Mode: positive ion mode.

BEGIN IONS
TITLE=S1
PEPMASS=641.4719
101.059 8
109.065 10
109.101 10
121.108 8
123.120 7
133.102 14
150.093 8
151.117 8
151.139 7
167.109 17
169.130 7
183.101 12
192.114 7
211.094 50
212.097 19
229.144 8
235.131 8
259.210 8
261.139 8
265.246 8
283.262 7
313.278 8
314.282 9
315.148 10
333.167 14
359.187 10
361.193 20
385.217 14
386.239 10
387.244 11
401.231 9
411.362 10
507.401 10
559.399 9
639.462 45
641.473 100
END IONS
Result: Small ions: 109.101 C8H13+, 109.065 C7H9O+. Retention time: 8.8 min.

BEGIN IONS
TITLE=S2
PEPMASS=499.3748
97.065 5 C6H9O+
123.120 9
125.061 3 C7H9O2+
133.102 5 C10H13+
137.054 4
143.070 9 C7H11O3+
145.095 3
147.117 3 C11H15+
173.022 4 C8H6NaO3+
177.119 3
181.085 4 C8H14NaO3+
193.124 3
201.091 3 C13H13O2+
206.243 3
215.103 58 C12H16NaO2+
216.107 16
217.117 2
219.217 3
245.148 4
283.251 3
377.296 3
381.224 2
399.237 3
406.255 4
457.282 3
496.577 6
497.238 3
497.333 3
497.428 7
499.374 100 C30H52NaO4+ precursor
END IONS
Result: Tentative composition C30H52NaO4+. A better scan would help confirm this. Retention time: 9.0 min.
Candidates for C30H52O4 [M+Na]+, with the chance of each: Panaxatriol, CC1(C)CCCC(C)(C2CCC3(C)C2C(O)CC2C4(C)CCC(O)C(C)(C)C4C(O)CC23C)O1 0.19; CC(C)(O)C1CCC(C)(C2CCC3(C)C2C(O)CC2C4(C)CCC(O)C(C)(C)C4CCC23C)O1 0.03; something else 0.78

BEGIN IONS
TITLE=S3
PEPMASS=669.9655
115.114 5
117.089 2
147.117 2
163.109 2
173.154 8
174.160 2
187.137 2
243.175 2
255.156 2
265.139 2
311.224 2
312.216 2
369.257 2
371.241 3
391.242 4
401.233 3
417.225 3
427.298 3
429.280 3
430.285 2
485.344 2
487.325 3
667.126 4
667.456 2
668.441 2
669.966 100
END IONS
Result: Small ions: 174.160 C8H20N3O+, 147.117 C11H15+. Retention time: 8.8 min.

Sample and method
Species: Homo sapiens
Instrument: maXis
Preparation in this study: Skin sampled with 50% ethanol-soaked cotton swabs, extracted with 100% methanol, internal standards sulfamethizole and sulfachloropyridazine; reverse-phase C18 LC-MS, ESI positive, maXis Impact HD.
Sample: clinical group: transplant recipients, chronic illness; material: hand skin swab; extract: methanol 100%; method: reverse phase C18, ESI positive, maXis Impact HD; side: Right; time: lab visit; treatment: immunosuppressant therapy after organ transplant
Study: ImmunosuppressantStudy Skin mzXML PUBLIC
